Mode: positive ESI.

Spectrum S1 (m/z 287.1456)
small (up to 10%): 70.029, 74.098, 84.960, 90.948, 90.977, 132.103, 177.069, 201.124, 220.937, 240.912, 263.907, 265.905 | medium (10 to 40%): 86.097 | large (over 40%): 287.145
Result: Fragments with one fitting formula: 86.097 C5H12N+, 70.029 C3H4NO+. Often a marker: 86.097 (leucine or isoleucine immonium); isomers are possible. Observed at 1.7 min.

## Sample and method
Species: Homo sapiens
Mass spectrometer: Q Exactive
Preparation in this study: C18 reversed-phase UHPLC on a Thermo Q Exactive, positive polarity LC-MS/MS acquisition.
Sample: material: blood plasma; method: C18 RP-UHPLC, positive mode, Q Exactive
Data set: ONR HumanStudy
Tags: Sleep
